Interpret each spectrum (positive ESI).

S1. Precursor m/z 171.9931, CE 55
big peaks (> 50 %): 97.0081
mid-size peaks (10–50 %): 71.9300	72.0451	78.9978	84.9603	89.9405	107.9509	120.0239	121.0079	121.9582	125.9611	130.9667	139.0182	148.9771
Formula: undetermined. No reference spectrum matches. The spectrum may be mixed. RT = 1049 s

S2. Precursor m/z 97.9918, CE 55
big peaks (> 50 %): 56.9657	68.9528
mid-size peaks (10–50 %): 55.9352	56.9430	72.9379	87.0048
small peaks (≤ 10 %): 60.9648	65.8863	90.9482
Reads as inorganic or metal-containing ion. (p = 0.80) The spectrum may be mixed. RT = 1048 s

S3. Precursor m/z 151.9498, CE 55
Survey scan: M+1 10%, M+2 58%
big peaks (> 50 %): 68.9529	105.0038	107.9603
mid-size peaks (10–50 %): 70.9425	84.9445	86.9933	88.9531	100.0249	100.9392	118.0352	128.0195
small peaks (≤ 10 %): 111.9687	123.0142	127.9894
Precursor loses CO2 to 107.9603. Formula: undetermined. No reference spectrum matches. RT = 1048 s

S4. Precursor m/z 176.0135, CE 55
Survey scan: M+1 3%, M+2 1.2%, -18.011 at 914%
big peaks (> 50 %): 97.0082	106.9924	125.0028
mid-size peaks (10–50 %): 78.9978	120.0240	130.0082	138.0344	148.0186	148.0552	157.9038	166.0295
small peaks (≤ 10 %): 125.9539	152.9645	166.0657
Precursor loses CO to 148.0186, CH2O2 to 130.0082. Formula: undetermined. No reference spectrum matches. RT = 1043 s

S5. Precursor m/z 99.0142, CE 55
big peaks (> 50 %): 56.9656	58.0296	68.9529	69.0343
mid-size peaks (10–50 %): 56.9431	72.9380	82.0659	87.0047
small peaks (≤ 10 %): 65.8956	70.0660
Formula: undetermined. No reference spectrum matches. The spectrum may be mixed. RT = 1044 s

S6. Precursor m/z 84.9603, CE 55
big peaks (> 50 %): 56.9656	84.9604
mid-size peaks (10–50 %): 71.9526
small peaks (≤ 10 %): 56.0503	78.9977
Reads as inorganic or metal-containing ion. (p = 0.80). RT = 1046 s

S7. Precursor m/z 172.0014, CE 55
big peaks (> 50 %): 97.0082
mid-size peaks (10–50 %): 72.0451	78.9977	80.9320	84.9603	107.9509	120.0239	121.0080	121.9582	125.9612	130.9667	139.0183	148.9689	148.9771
Formula: undetermined. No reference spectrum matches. The spectrum may be mixed. RT = 1049 s

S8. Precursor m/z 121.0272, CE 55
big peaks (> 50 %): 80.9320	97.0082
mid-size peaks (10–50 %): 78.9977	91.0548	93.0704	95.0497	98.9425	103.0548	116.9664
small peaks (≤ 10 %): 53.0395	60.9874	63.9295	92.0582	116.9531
Formula: undetermined. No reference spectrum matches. The spectrum may be mixed. RT = 1045 s

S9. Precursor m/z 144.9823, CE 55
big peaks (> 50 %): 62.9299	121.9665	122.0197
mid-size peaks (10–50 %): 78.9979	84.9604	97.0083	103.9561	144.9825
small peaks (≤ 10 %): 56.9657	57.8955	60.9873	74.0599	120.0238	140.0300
Reads as inorganic or metal-containing ion. (p = 0.80) The spectrum may be mixed. RT = 1050 s

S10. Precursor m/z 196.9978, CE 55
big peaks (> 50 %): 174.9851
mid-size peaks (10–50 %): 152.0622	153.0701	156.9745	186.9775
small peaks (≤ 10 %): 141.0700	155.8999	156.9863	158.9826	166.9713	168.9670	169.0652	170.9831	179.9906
Reads as inorganic or metal-containing ion. (p = 0.80). RT = 1044 s

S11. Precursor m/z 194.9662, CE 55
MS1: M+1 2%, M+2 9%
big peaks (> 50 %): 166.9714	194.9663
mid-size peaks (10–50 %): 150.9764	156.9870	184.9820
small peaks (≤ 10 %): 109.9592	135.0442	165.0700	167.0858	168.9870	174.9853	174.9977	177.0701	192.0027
Precursor loses CO to 166.9714, CO2 to 150.9764. Formula: undetermined. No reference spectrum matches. RT = 1045 s

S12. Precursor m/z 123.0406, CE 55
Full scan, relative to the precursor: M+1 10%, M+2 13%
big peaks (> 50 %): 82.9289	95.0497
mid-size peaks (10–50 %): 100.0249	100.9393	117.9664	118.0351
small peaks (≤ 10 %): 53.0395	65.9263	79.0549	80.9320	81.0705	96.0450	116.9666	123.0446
Formula: undetermined. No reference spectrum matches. RT = 1049 s

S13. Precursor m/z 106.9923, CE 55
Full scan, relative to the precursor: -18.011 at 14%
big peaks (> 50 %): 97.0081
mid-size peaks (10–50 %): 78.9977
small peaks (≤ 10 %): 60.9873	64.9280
Likely aluminium adduct ion: AlCH4O4+. (p = 0.80). RT = 1048 s

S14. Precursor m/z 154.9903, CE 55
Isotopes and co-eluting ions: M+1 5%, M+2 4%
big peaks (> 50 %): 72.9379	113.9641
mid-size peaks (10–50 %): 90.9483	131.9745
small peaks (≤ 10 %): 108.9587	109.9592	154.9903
Reads as inorganic or metal-containing ion. (p = 0.80). RT = 1043 s

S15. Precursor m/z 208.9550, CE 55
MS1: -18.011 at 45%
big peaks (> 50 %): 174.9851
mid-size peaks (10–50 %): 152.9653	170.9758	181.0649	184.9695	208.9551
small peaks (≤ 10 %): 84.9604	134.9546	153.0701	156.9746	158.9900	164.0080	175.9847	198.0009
Reads as inorganic or metal-containing ion. (p = 0.80). RT = 1044 s

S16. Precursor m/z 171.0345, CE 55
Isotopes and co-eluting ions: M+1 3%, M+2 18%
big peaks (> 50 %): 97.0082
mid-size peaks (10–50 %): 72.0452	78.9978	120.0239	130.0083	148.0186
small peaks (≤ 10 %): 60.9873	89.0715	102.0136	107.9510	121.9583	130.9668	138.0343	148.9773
Formula: undetermined. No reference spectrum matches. RT = 1045 s

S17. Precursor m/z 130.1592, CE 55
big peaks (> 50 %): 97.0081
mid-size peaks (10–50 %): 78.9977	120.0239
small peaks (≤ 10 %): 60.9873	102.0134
Tentative composition C8H20N+. Much of the strong signal is not assigned to this ion. The spectrum may be mixed. RT = 1047 s

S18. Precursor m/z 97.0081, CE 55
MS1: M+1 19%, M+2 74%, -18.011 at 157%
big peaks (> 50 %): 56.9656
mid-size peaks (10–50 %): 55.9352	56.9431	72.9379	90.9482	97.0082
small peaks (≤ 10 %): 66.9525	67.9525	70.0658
Reads as inorganic or metal-containing ion. (p = 0.80). RT = 1045 s

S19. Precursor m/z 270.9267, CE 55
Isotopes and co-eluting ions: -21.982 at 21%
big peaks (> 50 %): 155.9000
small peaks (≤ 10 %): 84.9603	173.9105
Reads as inorganic or metal-containing ion. (p = 0.80). RT = 1046 s

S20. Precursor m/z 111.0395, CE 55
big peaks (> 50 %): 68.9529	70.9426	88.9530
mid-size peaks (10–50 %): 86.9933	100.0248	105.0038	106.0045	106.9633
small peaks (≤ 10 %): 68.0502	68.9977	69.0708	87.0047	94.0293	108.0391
Formula: undetermined. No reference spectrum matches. RT = 1049 s

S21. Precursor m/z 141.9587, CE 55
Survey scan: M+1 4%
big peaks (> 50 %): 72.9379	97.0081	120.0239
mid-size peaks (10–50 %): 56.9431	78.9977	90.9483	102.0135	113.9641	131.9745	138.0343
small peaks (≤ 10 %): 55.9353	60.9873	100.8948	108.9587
Likely iron adduct ion: FeC3H4NO2+. (p = 0.95). RT = 1047 s

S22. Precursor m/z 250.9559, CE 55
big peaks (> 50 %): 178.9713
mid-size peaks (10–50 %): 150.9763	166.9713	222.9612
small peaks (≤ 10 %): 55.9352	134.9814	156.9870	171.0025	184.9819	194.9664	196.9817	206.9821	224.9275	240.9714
Reads as inorganic or metal-containing ion. (p = 0.80). RT = 1047 s

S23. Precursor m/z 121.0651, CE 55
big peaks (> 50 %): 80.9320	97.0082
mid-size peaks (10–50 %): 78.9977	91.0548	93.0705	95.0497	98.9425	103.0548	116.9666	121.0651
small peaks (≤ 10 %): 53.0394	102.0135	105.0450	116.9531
Ion formula C8H9O+; adduct and structure open. Much of the strong signal is not assigned to this ion. The spectrum may be mixed. RT = 1043 s

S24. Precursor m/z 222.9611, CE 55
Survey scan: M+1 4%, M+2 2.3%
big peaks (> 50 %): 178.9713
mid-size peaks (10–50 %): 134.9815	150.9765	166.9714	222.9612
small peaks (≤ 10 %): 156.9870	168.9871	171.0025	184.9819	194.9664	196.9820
Reads as inorganic or metal-containing ion. (p = 0.80). RT = 1046 s

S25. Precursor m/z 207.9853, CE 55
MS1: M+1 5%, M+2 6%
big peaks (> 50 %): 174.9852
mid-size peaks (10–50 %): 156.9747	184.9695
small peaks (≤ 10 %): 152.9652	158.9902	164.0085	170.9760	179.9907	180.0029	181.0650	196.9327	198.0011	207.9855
Reads as inorganic or metal-containing ion. (p = 0.80). RT = 1042 s

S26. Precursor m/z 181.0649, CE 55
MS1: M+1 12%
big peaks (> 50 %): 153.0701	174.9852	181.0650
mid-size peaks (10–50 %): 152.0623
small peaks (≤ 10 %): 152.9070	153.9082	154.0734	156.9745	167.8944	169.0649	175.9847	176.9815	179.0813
Likely formula C13H8O ([M+H]+, ion C13H9O+). (p = 0.83). RT = 1050 s.
Assigned peaks: 181.0650 precursor; 153.0701 C12H9+; 152.0623 C12H8+•
Possible structures for C13H8O [M+H]+ (probability): Fluorenone, O=C1c2ccccc2-c2ccccc21 (0.40); Phenalen-1-one, O=C1C=Cc2cccc3cccc1c23 (0.06); other (0.54)

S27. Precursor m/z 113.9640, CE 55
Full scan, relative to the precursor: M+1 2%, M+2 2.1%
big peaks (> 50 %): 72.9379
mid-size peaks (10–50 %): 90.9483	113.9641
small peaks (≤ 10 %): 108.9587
Likely iron adduct ion: FeC2H4NO+. (p = 0.97). RT = 1043 s

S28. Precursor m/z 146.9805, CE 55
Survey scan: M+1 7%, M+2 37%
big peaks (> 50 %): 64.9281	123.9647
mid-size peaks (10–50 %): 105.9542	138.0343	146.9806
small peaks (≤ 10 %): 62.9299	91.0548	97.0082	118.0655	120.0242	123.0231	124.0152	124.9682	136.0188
Reads as inorganic or metal-containing ion. (p = 0.80). RT = 1048 s

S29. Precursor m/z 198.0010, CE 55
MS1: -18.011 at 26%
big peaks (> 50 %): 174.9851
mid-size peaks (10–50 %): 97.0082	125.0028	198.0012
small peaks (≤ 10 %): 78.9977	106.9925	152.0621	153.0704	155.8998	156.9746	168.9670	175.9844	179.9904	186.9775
Likely calcium adduct ion: CaC5H8N3OS+. (p = 0.57). RT = 1045 s

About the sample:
Organism or sample type: Bacteroides thetaiotaomicron
Mass spectrometer: Thermo Q-Exactive HF
Strain: ATCC 29148
Treatment: 13C-labelled inulin tracer
Method: Fmoc-derivatization-LC-HRMS
Material: microbial cells
Time: 24 h
Sample metadata: sample source: Bacteroides thetaiotaomicron cells
Dataset: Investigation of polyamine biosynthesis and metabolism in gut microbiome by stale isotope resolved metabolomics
